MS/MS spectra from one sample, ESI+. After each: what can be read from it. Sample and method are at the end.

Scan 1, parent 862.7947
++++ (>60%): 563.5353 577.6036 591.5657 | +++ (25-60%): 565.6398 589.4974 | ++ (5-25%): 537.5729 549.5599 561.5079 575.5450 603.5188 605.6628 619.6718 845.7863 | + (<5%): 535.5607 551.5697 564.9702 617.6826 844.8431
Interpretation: Tentative composition C54H104NO6+. Retention 74.5 min.
Peak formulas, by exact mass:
- 605.6628 C42H85O+
- 575.5450 C38H71O3+

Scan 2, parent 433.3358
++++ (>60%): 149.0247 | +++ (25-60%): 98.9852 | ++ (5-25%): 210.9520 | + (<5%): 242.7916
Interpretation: Tentative composition C27H45O4+. Retention 74.9 min.
Peak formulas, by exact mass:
- 149.0247 C8H5O3+
Structure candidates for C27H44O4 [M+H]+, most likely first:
- 2-O-decyl 1-O-nonyl benzene-1,2-dicarboxylate, CCCCCCCCCCOC(=O)c1ccccc1C(=O)OCCCCCCCCC 16%
- not listed 84%

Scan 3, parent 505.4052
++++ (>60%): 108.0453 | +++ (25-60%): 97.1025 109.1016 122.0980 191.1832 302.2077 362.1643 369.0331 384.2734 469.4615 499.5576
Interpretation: Tentative composition C30H53N2O4+. A better scan would help confirm this. Retention 74.9 min.
Peak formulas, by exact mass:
- 122.0980 C8H12N+
- 109.1016 C8H13+
- 108.0453 C6H6NO+
- 97.1025 C7H13+

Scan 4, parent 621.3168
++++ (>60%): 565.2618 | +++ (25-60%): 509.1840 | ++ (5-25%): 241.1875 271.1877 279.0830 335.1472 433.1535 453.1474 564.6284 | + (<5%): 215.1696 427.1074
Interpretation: Ion formula C33H51O7P2+; adduct and structure open. A better scan would help confirm this. Retention 75.0 min.

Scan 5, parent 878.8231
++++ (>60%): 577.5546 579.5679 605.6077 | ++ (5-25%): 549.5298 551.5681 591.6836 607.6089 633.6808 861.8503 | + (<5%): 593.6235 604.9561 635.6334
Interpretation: Tentative composition C55H108NO6+. Retention 75.2 min.

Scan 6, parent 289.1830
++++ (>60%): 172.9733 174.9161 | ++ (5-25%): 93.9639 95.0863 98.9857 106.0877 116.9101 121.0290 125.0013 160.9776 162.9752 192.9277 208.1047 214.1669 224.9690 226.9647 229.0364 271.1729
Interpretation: Small ions: 95.0863 C7H11+. Retention 75.4 min.

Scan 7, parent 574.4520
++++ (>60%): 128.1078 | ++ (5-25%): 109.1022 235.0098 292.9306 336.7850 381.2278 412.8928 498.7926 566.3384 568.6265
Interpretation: Small ions: 109.1022 C8H13+. Ranked ion formulas (unconfirmed): C35H60NO5+ (score 0.09, explains 30%). Retention 75.5 min.

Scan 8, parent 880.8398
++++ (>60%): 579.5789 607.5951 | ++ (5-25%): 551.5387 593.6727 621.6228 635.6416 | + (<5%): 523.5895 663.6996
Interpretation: Tentative composition C55H110NO6+. Retention 75.7 min.
Peak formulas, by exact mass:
- 635.6416 C42H83O3+
- 621.6228 C41H81O3+
- 579.5789 C38H75O3+

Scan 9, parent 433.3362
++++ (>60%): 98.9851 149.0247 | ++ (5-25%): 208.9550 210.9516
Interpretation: Tentative composition C27H45O4+. Retention 76.0 min.
Peak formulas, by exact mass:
- 149.0247 C8H5O3+
Structure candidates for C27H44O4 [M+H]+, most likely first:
- 2-O-decyl 1-O-nonyl benzene-1,2-dicarboxylate, CCCCCCCCCCOC(=O)c1ccccc1C(=O)OCCCCCCCCC 16%
- not listed 84%

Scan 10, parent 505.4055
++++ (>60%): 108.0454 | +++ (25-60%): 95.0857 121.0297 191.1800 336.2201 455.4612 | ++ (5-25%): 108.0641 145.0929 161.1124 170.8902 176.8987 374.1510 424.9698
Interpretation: Small ions: 108.0454 C6H6NO+, 95.0857 C7H11+. Retention 76.0 min.

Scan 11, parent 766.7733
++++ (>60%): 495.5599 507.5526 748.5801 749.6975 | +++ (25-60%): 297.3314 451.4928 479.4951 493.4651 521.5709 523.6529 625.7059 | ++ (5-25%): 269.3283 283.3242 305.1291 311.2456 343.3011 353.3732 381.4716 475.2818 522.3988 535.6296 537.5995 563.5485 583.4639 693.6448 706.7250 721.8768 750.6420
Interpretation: Tentative composition C49H100NO4+. A better scan would help confirm this. Retention 76.1 min.

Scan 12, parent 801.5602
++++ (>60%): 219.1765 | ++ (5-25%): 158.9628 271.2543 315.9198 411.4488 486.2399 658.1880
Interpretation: Likely Irganox 3114, CC(C)(C)c1cc(Cn2c(=O)n(Cc3cc(C(C)(C)C)c(O)c(C(C)(C)C)c3)c(=O)n(Cc3cc(C(C)(C)C)c(O)c(C(C)(C)C)c3)c2=O)cc(C(C)(C)C)c1O (C48H69N3O6, [M+NH4]+). Retention 76.4 min.
Peak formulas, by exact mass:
- 219.1765 C15H23O+ from *Cc1cc(C(C)(C)C)c(O)c(C(C)(C)C)c1
Structure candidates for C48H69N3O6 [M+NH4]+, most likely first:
- Irganox 3114, CC(C)(C)c1cc(Cn2c(=O)n(Cc3cc(C(C)(C)C)c(O)c(C(C)(C)C)c3)c(=O)n(Cc3cc(C(C)(C)C)c(O)c(C(C)(C)C)c3)c2=O)cc(C(C)(C)C)c1O 72%
- not listed 28%

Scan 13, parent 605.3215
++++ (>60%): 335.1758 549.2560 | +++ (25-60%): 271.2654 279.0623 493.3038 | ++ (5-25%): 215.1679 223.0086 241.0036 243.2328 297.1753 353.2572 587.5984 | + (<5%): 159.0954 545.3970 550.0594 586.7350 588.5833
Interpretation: Ion formula C33H51O6P2+; adduct and structure open. A better scan would help confirm this. Retention 76.5 min.

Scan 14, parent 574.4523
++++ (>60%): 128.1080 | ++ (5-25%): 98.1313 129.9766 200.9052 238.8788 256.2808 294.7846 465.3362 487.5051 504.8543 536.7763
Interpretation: Tentative composition C35H60NO5+. Retention 76.6 min.

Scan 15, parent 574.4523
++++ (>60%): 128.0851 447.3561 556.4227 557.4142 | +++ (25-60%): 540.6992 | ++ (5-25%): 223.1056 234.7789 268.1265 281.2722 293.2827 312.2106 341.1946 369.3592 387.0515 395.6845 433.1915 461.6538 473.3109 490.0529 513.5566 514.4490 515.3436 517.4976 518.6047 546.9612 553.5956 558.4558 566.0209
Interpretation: Ranked ion formulas (unconfirmed): C32H64NO5S+ (score 0.11, explains 49%). Retention 76.6 min.

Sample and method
Organism: Mus musculus
Mass spectrometer: LTQ Orbitrap Velos
Preparation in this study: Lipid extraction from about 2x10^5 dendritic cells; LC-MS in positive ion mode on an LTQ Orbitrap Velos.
Treatment: West Nile virus wild type (WNV-NY)
Material: dendritic cells
Time: 4 h
Method: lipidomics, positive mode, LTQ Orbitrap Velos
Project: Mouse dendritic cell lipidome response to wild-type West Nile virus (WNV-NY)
